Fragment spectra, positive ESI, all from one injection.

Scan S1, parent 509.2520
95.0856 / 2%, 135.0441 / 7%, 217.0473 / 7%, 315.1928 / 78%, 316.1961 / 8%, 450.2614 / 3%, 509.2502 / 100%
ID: C28H38NaO7+; most likely C28H38O7 as [M+Na]+. No structure assigned. Retention 6.4 min.
Peak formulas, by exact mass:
- 135.0441 C8H7O2+
- 217.0473 C10H10NaO4+
- 315.1928 C18H28NaO3+
- 509.2502 precursor

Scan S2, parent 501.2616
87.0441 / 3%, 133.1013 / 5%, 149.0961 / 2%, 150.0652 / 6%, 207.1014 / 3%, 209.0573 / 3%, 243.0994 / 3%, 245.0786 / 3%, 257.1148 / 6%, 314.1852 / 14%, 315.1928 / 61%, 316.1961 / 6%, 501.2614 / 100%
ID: C30H38NaO5+; most likely C30H38O5 as [M+Na]+. No structure assigned. Another ion of the same compound would help confirm this. Retention 7.7 min.
Peak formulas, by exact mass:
- 87.0441 C4H7O2+
- 133.1013 C10H13+
- 207.1014 C12H15O3+
- 209.0573 C12H10NaO2+
- 243.0994 C13H16NaO3+
- 245.0786 C12H14NaO4+
- 257.1148 C14H18NaO3+
- 314.1852 C18H27NaO3+•
- 315.1928 C18H28NaO3+
- 501.2614 precursor

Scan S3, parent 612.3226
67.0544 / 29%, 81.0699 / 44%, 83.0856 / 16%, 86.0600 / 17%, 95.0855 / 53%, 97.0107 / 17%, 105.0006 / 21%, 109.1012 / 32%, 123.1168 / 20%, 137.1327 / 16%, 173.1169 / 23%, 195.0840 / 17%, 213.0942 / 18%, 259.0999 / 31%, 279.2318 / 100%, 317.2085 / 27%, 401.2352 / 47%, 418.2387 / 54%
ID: By mass alone: 173.1169 C9H17O3+, 137.1327 C10H17+, 123.1168 C9H15+, 109.1012 C8H13+, 95.0855 C7H11+, 86.0600 C4H8NO+, 83.0856 C6H11+, 81.0699 C6H9+, 67.0544 C5H7+. Retention 6.3 min.

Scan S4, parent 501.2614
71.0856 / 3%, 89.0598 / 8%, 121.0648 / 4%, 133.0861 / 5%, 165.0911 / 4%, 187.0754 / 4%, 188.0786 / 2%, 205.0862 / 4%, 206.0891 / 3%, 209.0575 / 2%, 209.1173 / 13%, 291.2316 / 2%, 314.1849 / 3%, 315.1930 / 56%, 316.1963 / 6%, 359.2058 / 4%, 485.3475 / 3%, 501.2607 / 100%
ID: By mass alone: 165.0911 C10H13O2+, 133.0861 C6H13O3+, 121.0648 C8H9O+, 89.0598 C4H9O2+, 71.0856 C5H11+. Retention 7.2 min.

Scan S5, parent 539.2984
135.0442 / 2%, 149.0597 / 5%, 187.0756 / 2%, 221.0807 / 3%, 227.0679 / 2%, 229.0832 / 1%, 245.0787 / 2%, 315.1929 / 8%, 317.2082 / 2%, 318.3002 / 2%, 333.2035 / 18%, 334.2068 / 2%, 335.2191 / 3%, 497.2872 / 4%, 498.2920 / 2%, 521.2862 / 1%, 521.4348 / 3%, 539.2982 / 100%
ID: Tentative composition C30H44NaO7+. This scan alone may not settle the call. Retention 6.4 min.
Peak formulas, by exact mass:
- 135.0442 C8H7O2+
- 149.0597 C9H9O2+
- 187.0756 C12H11O2+
- 221.0807 C12H13O4+
- 227.0679 C12H12NaO3+
- 229.0832 C12H14NaO3+
- 245.0787 C12H14NaO4+
- 315.1929 C18H28NaO3+
- 317.2082 C18H30NaO3+
- 333.2035 C18H30NaO4+
- 335.2191 C18H32NaO4+
- 497.2872 C28H42NaO6+ (loss of C2H2O)
- 521.2862 C30H42NaO6+ (loss of H2O)
- 539.2982 precursor

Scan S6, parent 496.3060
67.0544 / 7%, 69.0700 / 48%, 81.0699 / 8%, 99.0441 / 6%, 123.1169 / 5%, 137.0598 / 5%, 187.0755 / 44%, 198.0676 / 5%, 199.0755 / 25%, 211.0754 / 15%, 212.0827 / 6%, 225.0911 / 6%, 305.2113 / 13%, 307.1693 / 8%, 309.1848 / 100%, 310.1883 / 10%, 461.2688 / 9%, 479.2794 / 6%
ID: C30H42NO5+; most likely C30H38O5 as [M+NH4]+. No structure assigned. Retention 7.0 min.
Peak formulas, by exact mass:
- 67.0544 C5H7+
- 69.0700 C5H9+
- 81.0699 C6H9+
- 99.0441 C5H7O2+
- 123.1169 C9H15+
- 137.0598 C8H9O2+
- 187.0755 C12H11O2+
- 199.0755 C13H11O2+
- 211.0754 C14H11O2+
- 225.0911 C15H13O2+
- 305.2113 C19H29O3+
- 307.1693 C21H23O2+
- 309.1848 C21H25O2+
- 461.2688 C30H37O4+ (loss of H2O + NH3)
- 479.2794 C30H39O5+ (loss of NH3)

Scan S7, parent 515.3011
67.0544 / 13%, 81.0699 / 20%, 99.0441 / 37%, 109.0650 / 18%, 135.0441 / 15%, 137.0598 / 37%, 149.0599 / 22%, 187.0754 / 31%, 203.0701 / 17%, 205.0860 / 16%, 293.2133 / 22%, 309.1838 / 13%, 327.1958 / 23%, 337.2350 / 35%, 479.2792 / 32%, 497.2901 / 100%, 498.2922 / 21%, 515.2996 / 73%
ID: Tentative composition C30H43O7+. Retention 6.2 min.
Peak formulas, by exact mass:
- 67.0544 C5H7+
- 81.0699 C6H9+
- 99.0441 C5H7O2+
- 109.0650 C7H9O+
- 135.0441 C8H7O2+
- 137.0598 C8H9O2+
- 149.0599 C9H9O2+
- 187.0754 C12H11O2+
- 203.0701 C12H11O3+
- 205.0860 C12H13O3+
- 327.1958 C21H27O3+
- 479.2792 C30H39O5+ (loss of 2 H2O)
- 497.2901 C30H41O6+ (loss of H2O)
- 515.2996 precursor

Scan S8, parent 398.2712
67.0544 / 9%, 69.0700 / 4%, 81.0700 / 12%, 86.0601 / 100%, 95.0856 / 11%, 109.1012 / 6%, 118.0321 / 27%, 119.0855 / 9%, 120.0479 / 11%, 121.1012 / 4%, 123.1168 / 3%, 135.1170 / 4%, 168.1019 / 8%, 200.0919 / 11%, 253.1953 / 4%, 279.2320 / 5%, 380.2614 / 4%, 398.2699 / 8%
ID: Tentative formulas, best first: C22H40NO3S+ (score 0.84, explains 94%). The first would be C22H39NO3S as [M+H]+. Assuming C22H40NO3S+: fragment formulas: 380.2614 C22H38NO2S+, 279.2320 C18H31O2+, 253.1953 C19H25+, 168.1019 C9H14NO2+, 120.0479 C4H10NOS+, 119.0855 C9H11+, 118.0321 C4H8NOS+, 109.1012 C8H13+, 95.0856 C7H11+, 86.0601 C4H8NO+, 81.0700 C6H9+, 67.0544 C5H7+. Retention 6.5 min.

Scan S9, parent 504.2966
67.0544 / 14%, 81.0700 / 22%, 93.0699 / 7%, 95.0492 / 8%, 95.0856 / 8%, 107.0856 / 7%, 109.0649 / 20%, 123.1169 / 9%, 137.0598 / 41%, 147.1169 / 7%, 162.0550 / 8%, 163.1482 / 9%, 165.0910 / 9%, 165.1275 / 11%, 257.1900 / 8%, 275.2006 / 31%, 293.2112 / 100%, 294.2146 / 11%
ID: Tentative composition C28H42NO7+. This scan alone may not settle the call. Retention 6.5 min.
Peak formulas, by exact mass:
- 67.0544 C5H7+
- 81.0700 C6H9+
- 93.0699 C7H9+
- 95.0492 C6H7O+
- 95.0856 C7H11+
- 107.0856 C8H11+
- 109.0649 C7H9O+
- 123.1169 C9H15+
- 137.0598 C8H9O2+
- 147.1169 C11H15+
- 162.0550 C9H8NO2+
- 163.1482 C12H19+
- 165.0910 C10H13O2+
- 165.1275 C11H17O+
- 257.1900 C18H25O+
- 275.2006 C18H27O2+
- 293.2112 C18H29O3+

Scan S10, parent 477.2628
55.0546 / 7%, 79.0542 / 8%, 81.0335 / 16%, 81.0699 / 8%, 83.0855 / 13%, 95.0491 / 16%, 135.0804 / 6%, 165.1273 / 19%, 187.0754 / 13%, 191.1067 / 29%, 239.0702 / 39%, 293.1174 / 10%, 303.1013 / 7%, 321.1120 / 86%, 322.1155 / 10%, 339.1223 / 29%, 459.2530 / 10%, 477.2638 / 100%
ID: Tentative composition C30H37O5+. Retention 6.7 min.
Peak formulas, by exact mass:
- 55.0546 C4H7+
- 79.0542 C6H7+
- 81.0335 C5H5O+
- 81.0699 C6H9+
- 83.0855 C6H11+
- 95.0491 C6H7O+
- 135.0804 C9H11O+
- 165.1273 C11H17O+
- 187.0754 C12H11O2+
- 191.1067 C12H15O2+
- 239.0702 C15H11O3+
- 293.1174 C19H17O3+
- 303.1013 C20H15O3+
- 321.1120 C20H17O4+
- 339.1223 C20H19O5+
- 459.2530 C30H35O4+ (loss of H2O)
- 477.2638 precursor

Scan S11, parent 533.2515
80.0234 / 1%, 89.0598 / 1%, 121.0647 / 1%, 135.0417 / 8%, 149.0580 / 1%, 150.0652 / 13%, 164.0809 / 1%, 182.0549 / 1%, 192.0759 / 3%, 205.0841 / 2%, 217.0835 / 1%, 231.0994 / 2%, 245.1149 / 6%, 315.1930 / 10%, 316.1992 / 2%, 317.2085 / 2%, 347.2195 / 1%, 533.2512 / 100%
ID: Tentative composition C30H38NaO7+. Another ion of the same compound would help confirm this. Retention 6.9 min.
Peak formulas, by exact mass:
- 121.0647 C8H9O+
- 135.0417 C6H8NaO2+
- 149.0580 C7H10NaO2+
- 205.0841 C10H14NaO3+
- 217.0835 C11H14NaO3+
- 231.0994 C12H16NaO3+
- 245.1149 C13H18NaO3+
- 315.1930 C18H28NaO3+
- 317.2085 C18H30NaO3+
- 347.2195 C19H32NaO4+
- 533.2512 precursor

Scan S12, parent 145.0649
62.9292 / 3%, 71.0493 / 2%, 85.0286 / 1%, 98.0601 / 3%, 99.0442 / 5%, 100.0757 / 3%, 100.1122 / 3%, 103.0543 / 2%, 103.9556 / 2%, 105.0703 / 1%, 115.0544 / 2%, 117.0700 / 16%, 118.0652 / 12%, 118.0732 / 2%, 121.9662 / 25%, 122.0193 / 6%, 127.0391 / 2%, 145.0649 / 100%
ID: Ion formula C10H9O+; adduct and structure open. Retention 6.3 min.

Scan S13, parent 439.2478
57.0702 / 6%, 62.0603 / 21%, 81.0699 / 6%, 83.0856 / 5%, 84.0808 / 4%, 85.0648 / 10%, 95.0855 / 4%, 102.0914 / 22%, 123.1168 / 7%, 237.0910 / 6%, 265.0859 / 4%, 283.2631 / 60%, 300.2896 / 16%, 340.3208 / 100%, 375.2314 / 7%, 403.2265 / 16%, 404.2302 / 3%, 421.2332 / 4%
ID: Ion formula C27H35O5+; adduct and structure open. This scan alone may not settle the call. Much of the strong signal is not assigned to this ion. Retention 7.2 min.

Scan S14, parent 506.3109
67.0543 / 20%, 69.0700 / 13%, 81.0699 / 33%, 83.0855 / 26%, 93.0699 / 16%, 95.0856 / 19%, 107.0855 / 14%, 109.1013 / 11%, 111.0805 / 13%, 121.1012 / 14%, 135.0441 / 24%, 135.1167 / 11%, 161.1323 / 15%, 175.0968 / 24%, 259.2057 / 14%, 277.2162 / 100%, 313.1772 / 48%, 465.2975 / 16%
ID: C28H44NO7+; most likely C28H40O7 as [M+NH4]+. No structure assigned. Retention 6.2 min.
Peak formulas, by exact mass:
- 67.0543 C5H7+
- 69.0700 C5H9+
- 81.0699 C6H9+
- 83.0855 C6H11+
- 93.0699 C7H9+
- 95.0856 C7H11+
- 107.0855 C8H11+
- 109.1013 C8H13+
- 111.0805 C7H11O+
- 121.1012 C9H13+
- 135.0441 C8H7O2+
- 135.1167 C10H15+
- 161.1323 C12H17+
- 175.0968 C8H15O4+
- 259.2057 C18H27O+
- 277.2162 C18H29O2+

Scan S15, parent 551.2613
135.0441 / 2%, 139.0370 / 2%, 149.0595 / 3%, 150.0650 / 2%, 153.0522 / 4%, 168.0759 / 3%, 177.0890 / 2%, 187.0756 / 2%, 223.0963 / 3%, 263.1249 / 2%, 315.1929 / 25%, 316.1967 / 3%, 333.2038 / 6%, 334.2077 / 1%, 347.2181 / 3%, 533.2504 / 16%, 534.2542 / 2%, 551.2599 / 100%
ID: Tentative composition C30H40NaO8+. Retention 6.3 min.
Peak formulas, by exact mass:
- 135.0441 C8H7O2+
- 139.0370 C5H8NaO3+
- 149.0595 C9H9O2+
- 153.0522 C6H10NaO3+
- 177.0890 C9H14NaO2+
- 187.0756 C12H11O2+
- 223.0963 C12H15O4+
- 263.1249 C13H20NaO4+
- 315.1929 C18H28NaO3+
- 333.2038 C18H30NaO4+
- 533.2504 C30H38NaO7+ (loss of H2O)
- 551.2599 precursor

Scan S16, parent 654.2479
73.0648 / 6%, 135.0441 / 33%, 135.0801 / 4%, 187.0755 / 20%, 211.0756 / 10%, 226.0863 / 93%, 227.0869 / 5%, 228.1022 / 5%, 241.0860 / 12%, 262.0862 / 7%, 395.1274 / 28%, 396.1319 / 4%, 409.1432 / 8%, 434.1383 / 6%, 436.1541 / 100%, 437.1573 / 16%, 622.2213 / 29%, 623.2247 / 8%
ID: Losses from the precursor: CH4O to 622.2213. By mass alone: 73.0648 C4H9O+. Tentative formulas, best first: C33H40N3O9S+ (score 0.12, explains 96%). Retention 6.4 min.

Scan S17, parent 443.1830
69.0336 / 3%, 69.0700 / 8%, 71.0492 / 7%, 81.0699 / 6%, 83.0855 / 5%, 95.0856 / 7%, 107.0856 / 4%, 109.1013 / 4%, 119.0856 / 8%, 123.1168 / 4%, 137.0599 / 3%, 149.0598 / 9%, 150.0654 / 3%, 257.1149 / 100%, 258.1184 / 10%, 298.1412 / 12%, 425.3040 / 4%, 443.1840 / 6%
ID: By mass alone: 119.0856 C9H11+, 95.0856 C7H11+, 81.0699 C6H9+, 71.0492 C4H7O+, 69.0700 C5H9+. Retention 6.5 min.

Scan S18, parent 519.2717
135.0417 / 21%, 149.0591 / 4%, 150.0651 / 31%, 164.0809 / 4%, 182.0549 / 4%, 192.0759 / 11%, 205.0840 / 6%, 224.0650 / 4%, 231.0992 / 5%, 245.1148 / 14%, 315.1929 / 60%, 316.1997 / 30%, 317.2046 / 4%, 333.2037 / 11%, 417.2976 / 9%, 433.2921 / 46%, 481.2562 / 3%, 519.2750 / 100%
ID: Tentative composition C30H40NaO6+. Retention 6.6 min.
Peak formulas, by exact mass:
- 135.0417 C6H8NaO2+
- 149.0591 C9H9O2+
- 205.0840 C10H14NaO3+
- 231.0992 C12H16NaO3+
- 245.1148 C13H18NaO3+
- 315.1929 C18H28NaO3+
- 333.2037 C18H30NaO4+
- 481.2562 C27H38NaO6+ (loss of C3H2)
- 519.2750 precursor

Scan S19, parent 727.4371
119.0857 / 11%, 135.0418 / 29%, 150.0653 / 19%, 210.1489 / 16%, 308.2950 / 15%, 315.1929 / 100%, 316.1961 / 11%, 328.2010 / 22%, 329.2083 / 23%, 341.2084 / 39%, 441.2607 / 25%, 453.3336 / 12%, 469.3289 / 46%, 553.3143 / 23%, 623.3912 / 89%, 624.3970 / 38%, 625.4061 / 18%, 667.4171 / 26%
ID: Losses from the precursor: C2H4O2 to 667.4171. By mass alone: 119.0857 C9H11+. Retention 8.2 min.

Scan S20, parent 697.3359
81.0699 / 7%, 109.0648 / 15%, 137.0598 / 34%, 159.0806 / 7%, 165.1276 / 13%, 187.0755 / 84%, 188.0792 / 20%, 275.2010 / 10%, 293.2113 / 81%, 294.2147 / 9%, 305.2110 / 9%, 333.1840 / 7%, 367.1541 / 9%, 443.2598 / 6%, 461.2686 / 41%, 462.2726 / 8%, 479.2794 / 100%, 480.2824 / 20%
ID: By mass alone: 165.1276 C11H17O+, 137.0598 C8H9O2+, 109.0648 C7H9O+, 81.0699 C6H9+. Retention 7.6 min.

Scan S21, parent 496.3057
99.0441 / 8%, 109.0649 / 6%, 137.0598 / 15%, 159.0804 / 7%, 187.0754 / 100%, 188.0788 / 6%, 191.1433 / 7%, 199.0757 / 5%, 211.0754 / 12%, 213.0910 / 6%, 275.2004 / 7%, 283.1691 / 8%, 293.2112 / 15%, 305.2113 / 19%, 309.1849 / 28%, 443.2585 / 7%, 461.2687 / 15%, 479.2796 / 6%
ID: C30H42NO5+; most likely C30H38O5 as [M+NH4]+. No structure assigned. Retention 7.7 min.
Peak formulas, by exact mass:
- 99.0441 C5H7O2+
- 109.0649 C7H9O+
- 137.0598 C8H9O2+
- 159.0804 C11H11O+
- 187.0754 C12H11O2+
- 191.1433 C13H19O+
- 199.0757 C13H11O2+
- 211.0754 C14H11O2+
- 213.0910 C14H13O2+
- 275.2004 C18H27O2+
- 283.1691 C19H23O2+
- 293.2112 C18H29O3+
- 305.2113 C19H29O3+
- 309.1849 C21H25O2+
- 443.2585 C30H35O3+ (loss of 2 H2O + NH3)
- 461.2687 C30H37O4+ (loss of H2O + NH3)
- 479.2796 C30H39O5+ (loss of NH3)

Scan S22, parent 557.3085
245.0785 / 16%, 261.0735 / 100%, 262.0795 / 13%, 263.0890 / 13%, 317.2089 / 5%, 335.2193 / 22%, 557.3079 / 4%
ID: Tentative composition C30H46NaO8+. Another ion of the same compound would help confirm this. Retention 6.3 min.
Peak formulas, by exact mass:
- 245.0785 C12H14NaO4+
- 261.0735 C12H14NaO5+
- 263.0890 C12H16NaO5+
- 317.2089 C18H30NaO3+
- 335.2193 C18H32NaO4+
- 557.3079 precursor

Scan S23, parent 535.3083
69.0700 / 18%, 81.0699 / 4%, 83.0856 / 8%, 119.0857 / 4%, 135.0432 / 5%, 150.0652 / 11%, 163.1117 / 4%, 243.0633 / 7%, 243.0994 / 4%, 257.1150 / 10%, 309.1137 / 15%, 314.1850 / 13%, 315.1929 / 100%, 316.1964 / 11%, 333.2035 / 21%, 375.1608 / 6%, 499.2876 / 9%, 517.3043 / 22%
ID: By mass alone: 83.0856 C6H11+, 69.0700 C5H9+. Retention 6.3 min.

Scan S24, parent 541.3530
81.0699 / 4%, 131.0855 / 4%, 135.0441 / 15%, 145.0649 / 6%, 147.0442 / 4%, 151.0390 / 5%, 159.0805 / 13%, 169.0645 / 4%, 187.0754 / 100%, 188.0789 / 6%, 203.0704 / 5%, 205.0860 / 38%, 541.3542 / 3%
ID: Tentative formulas, best first: C33H49O6+ (score 0.82, explains 92%). Assuming C33H49O6+: assigned ions: 205.0860 C12H13O3+, 203.0704 C12H11O3+, 187.0754 C12H11O2+, 159.0805 C11H11O+, 151.0390 C8H7O3+, 145.0649 C10H9O+, 135.0441 C8H7O2+, 131.0855 C10H11+, 81.0699 C6H9+. Retention 8.1 min.

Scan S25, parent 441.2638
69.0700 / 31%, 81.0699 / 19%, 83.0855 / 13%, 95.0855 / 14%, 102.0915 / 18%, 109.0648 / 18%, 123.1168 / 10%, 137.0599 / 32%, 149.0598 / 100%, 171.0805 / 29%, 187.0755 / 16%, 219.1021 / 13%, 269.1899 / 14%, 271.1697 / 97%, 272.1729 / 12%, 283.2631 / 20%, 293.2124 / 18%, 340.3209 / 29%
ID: Tentative composition C27H37O5+. Retention 7.8 min.
Peak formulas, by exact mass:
- 69.0700 C5H9+
- 81.0699 C6H9+
- 83.0855 C6H11+
- 95.0855 C7H11+
- 109.0648 C7H9O+
- 123.1168 C9H15+
- 137.0599 C8H9O2+
- 149.0598 C9H9O2+
- 171.0805 C12H11O+
- 187.0755 C12H11O2+
- 219.1021 C13H15O3+
- 269.1899 C19H25O+
- 271.1697 C18H23O2+

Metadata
Organism or sample type: Alternaria
Instrument: Q Exactive
Study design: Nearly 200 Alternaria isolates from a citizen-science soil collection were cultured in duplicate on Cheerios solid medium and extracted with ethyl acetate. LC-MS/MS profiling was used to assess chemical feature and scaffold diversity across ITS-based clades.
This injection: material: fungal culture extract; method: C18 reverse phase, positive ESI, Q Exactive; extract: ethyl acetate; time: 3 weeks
Project: Chemical and Genetic Fungal Diversity
Keywords: LCMS, ALTERNARIA
MassIVE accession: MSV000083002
